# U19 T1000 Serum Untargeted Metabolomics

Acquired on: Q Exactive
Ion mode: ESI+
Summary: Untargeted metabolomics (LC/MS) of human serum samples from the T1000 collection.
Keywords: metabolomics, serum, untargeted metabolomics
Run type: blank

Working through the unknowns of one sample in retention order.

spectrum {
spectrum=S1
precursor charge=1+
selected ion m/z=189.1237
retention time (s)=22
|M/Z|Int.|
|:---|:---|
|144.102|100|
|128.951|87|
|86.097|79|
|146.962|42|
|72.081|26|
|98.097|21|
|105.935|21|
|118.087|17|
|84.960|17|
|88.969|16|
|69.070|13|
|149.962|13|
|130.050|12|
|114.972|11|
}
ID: C8H17N2O3+; most likely C8H16N2O3 as [M+H]+. No structure assigned. Class: Carboxylic acids and derivatives. Estimated probability 0.89.
Annotated peaks: 144.102 C7H14NO2+ (loss of CH3NO); 130.050 C5H8NO3+ (loss of C3H9N); 118.087 C5H12NO2+ (loss of C3H5NO); 98.097 C6H12N+ (loss of C2H5NO3); 86.097 C5H12N+; 72.081 C4H10N+; 69.070 C5H9+

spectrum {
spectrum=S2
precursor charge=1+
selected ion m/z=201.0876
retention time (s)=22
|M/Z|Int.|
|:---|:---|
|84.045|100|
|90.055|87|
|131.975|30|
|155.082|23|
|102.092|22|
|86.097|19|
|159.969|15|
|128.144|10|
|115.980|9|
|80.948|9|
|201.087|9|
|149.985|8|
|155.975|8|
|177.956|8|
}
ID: Tentative composition C8H13N2O4+. Class: Carboxylic acids and derivatives. Estimated probability 0.87.
Annotated peaks: 201.087 C8H13N2O4+ (precursor); 155.082 C7H11N2O2+ (loss of CH2O2); 102.092 C5H12NO+ (loss of C3HNO3); 90.055 C3H8NO2+; 86.097 C5H12N+; 84.045 C4H6NO+

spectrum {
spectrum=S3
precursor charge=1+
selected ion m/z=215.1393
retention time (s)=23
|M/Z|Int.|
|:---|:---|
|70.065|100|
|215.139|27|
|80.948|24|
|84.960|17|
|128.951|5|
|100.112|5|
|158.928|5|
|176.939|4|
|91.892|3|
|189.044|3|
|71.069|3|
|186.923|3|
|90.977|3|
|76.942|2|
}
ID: Tentative composition C10H19N2O3+. The call may need more than this one scan. Estimated probability 0.83.
Possible structures for C10H18N2O3 [M+H]+ (probability): H-Pro-Val-OH, CC(C)C(NC(=O)C1CCCN1)C(=O)O 0.17; something else 0.83
Annotated peaks: 215.139 C10H19N2O3+ (precursor); 100.112 C6H14N+; 70.065 C4H8N+

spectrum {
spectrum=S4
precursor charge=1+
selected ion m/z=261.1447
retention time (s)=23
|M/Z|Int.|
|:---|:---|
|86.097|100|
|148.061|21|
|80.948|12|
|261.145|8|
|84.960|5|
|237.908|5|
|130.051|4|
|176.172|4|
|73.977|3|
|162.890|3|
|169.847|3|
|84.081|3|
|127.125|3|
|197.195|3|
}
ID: Tentative composition C11H21N2O5+. This ion alone may not settle the call. Estimated probability 0.61.
Annotated peaks: 261.145 C11H21N2O5+ (precursor); 148.061 C5H10NO4+; 130.051 C5H8NO3+; 86.097 C5H12N+

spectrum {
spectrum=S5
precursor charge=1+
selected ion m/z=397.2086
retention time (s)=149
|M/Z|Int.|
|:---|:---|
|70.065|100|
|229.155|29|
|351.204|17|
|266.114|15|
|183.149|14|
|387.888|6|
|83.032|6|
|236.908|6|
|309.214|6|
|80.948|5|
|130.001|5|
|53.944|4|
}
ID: C18H29N4O6+; most likely C18H28N4O6 as [M+H]+. No structure assigned. Class: Polypeptides. Estimated probability 0.89.
Possible structures for C18H28N4O6 [M+H]+ (probability): CCC(C)C(NC(=O)C1CCCN1C(=O)CNC(=O)C1CCC(=O)N1)C(=O)O (in silico) 0.11; CC(C)CC(NC(=O)C1CCCN1C(=O)CNC(=O)C1CCC(=O)N1)C(=O)O (in silico) 0.03; something else 0.86
Annotated peaks: 351.204 C17H27N4O4+ (loss of CH2O2); 266.114 C12H16N3O4+; 229.155 C11H21N2O3+; 183.149 C10H19N2O+; 70.065 C4H8N+

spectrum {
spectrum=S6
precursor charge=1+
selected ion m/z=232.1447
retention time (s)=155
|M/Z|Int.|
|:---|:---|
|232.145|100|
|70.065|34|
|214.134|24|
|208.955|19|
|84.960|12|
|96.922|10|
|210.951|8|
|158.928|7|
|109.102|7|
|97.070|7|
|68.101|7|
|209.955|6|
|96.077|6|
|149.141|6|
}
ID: C13H18N3O+; most likely C13H17N3O as [M+H]+. No structure assigned.
